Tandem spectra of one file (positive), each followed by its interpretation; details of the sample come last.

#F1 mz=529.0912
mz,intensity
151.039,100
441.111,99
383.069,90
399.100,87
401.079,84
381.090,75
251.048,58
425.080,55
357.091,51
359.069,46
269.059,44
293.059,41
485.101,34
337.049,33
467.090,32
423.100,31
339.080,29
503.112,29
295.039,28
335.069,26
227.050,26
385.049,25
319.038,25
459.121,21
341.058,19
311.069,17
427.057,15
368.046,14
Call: Mass differences fit CO2 to 485.101. Elutes at 2.8 min.

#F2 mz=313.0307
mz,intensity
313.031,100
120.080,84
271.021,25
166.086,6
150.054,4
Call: Mass differences fit C2H2O to 271.021. Candidate ion formulas, none certain: C12H13N2O4S2+ 0.36. Elutes at 3.1 min.

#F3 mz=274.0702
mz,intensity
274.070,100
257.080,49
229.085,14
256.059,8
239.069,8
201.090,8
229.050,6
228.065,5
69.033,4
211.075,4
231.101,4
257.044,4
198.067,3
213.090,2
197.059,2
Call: Best ion formula, uncertain: C14H12NO5+. Elutes at 4.0 min.

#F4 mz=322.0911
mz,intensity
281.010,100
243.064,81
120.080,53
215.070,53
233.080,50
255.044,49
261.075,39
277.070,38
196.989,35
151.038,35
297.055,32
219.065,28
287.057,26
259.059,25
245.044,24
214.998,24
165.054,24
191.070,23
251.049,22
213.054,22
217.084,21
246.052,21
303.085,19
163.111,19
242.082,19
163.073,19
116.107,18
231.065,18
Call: Ion formula C15H16NO7+; adduct and structure open. (p = 0.96). Elutes at 2.8 min.
Peaks: 151.038 C8H7O3+; 165.054 C9H9O3+; 191.070 C11H11O3+; 213.054 C13H9O3+; 215.070 C13H11O3+; 219.065 C12H11O4+; 231.065 C13H11O4+; 233.080 C13H13O4+; 243.064 C14H11O4+; 245.044 C13H9O5+; 246.052 C13H10O5+•; 259.059 C14H11O5+; 261.075 C14H13O5+; 277.070 C14H13O6+

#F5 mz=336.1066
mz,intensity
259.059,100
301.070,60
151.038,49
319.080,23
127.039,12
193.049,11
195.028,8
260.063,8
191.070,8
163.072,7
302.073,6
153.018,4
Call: Tentatively SEK-4b, Cc1cc(O)cc2c1C(=O)CC(O)(Cc1cc(O)cc(=O)o1)O2 (C16H14O7, [M+NH4]+). Likely class: Benzopyrans. (p = 0.70). Elutes at 3.3 min.
Candidates for C16H14O7 [M+NH4]+, with the chance of each: 0.70 SEK-4b, Cc1cc(O)cc2c1C(=O)CC(O)(Cc1cc(O)cc(=O)o1)O2; 0.04 CC1(O)CC(=O)c2c(Cc3cc(O)cc(=O)o3)cc(O)cc2O1; 0.26 none of these
Peaks: 127.039 C6H7O3+; 151.038 C8H7O3+; 153.018 C7H5O4+; 191.070 C11H11O3+; 193.049 C10H9O4+; 195.028 C9H7O5+; 259.059 C14H11O5+; 301.070 C16H13O6+; 319.080 C16H15O7+

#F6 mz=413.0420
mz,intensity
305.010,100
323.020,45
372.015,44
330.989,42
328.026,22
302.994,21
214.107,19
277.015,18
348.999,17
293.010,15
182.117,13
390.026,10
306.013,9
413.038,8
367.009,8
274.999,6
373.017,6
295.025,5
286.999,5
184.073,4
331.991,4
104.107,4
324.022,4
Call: Likely iron adduct ion: FeC18H17N2O6+. (p = 0.66). Elutes at 3.0 min.

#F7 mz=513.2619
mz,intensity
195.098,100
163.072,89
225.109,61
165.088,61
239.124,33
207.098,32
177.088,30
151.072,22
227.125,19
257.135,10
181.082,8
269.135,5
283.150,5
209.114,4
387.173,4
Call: Best ion formula, uncertain: C32H34N4NaO+. Another ion of the same compound would help confirm this. Elutes at 3.7 min.

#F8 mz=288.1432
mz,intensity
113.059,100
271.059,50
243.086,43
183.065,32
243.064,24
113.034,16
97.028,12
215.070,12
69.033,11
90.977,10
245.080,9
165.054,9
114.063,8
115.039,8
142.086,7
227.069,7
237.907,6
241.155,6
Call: Best ion formula, uncertain: C13H22NO6+. Another ion of the same compound would help confirm this. (p = 0.72). Elutes at 0.7 min.
Peaks: 69.033 C4H5O+; 97.028 C5H5O2+; 113.059 C6H9O2+; 115.039 C5H7O3+; 142.086 C7H12NO2+; 183.065 C9H11O4+; 243.086 C11H15O6+

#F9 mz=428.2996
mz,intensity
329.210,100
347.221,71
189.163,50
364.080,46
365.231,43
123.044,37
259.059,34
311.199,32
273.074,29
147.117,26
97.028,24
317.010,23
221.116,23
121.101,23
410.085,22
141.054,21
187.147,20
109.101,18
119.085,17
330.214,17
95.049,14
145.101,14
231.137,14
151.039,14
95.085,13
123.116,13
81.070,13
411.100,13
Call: Likely formula C23H38O6 ([M+NH4]+, ion C23H42NO6+). (p = 0.82). Elutes at 3.8 min.
Peaks: 81.070 C6H9+; 95.049 C6H7O+; 95.085 C7H11+; 97.028 C5H5O2+; 109.101 C8H13+; 119.085 C9H11+; 121.101 C9H13+; 123.044 C7H7O2+; 123.116 C9H15+; 141.054 C7H9O3+; 145.101 C11H13+; 147.117 C11H15+; 151.039 C8H7O3+; 187.147 C14H19+; 189.163 C14H21+; 221.116 C13H17O3+; 231.137 C15H19O2+; 311.199 C21H27O2+; 329.210 C21H29O3+; 347.221 C21H31O4+; 365.231 C21H33O5+

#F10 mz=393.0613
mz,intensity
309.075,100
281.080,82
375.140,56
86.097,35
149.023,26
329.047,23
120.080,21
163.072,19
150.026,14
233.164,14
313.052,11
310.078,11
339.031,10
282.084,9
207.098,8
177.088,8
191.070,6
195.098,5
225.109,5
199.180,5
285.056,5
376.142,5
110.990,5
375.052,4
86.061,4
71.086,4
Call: Mass differences fit CH2O2 + H2O to 329.047. Fragments with one fitting formula: 120.080 C8H10N+. Commonly read as 120.080 (phenylalanine immonium), though other structures fit. Elutes at 3.7 min.

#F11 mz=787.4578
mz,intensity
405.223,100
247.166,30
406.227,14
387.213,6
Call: Best ion formula, uncertain: C42H68NaO12+. (p = 0.67). Elutes at 3.9 min.
Peaks: 247.166 C14H24NaO2+; 387.213 C21H32NaO5+; 405.223 C21H34NaO6+

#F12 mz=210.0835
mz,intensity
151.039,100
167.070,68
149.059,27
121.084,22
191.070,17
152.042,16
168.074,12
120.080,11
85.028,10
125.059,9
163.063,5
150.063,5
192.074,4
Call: Fragments with one fitting formula: 85.028 C4H5O2+. Elutes at 2.9 min.

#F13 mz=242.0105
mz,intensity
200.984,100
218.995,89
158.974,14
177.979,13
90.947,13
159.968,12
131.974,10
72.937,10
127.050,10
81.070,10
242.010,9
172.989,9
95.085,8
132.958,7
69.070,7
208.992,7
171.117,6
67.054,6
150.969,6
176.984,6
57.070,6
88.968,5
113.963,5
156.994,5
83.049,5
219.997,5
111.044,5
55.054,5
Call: Reads as inorganic or metal-containing ion. (p = 0.80). Elutes at 0.5 min.

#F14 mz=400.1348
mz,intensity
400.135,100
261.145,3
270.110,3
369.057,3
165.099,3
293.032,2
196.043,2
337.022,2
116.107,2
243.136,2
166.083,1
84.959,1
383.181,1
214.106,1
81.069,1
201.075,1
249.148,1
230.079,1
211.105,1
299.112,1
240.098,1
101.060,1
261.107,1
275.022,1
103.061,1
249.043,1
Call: Best ion formula, uncertain: C19H23NNaO7+. Another ion of the same compound would help confirm this. (p = 0.80). Elutes at 3.2 min.
Peaks: 81.069 C6H9+; 101.060 C5H9O2+; 116.107 C6H14NO+; 166.083 C7H13NNaO2+; 201.075 C9H13O5+; 214.106 C10H16NO4+; 230.079 C11H13NNaO3+; 240.098 C12H16O5+•; 243.136 C14H20NaO2+; 249.148 C15H21O3+; 270.110 C14H17NNaO3+; 299.112 C14H19O7+; 400.135 C19H23NNaO7+ (precursor)

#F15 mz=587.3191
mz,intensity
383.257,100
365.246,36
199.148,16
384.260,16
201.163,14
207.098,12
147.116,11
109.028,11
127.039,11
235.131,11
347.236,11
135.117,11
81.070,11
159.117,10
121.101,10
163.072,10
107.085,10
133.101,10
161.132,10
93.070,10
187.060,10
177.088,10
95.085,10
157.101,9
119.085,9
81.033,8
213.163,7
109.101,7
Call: Best ion formula, uncertain: C33H47O9+. (p = 0.59). Elutes at 4.1 min.
Peaks: 81.033 C5H5O+; 81.070 C6H9+; 93.070 C7H9+; 95.085 C7H11+; 107.085 C8H11+; 109.028 C6H5O2+; 109.101 C8H13+; 119.085 C9H11+; 121.101 C9H13+; 127.039 C6H7O3+; 133.101 C10H13+; 135.117 C10H15+; 147.116 C11H15+; 157.101 C12H13+; 159.117 C12H15+; 161.132 C12H17+; 187.060 C8H11O5+; 199.148 C15H19+; 201.163 C15H21+; 213.163 C16H21+; 347.236 C25H31O+; 365.246 C25H33O2+; 383.257 C25H35O3+

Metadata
Organism or sample type: Alternaria
MS platform: Q Exactive
Preparation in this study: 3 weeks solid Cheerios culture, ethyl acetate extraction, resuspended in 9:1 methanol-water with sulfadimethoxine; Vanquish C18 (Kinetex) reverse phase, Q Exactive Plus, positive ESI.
Sample metadata: extract: ethyl acetate; method: C18 reverse phase, positive ESI, Q Exactive; material: fungal culture extract; time: 3 weeks
Title: Chemical and Genetic Fungal Diversity
Tags: LCMS, ALTERNARIA
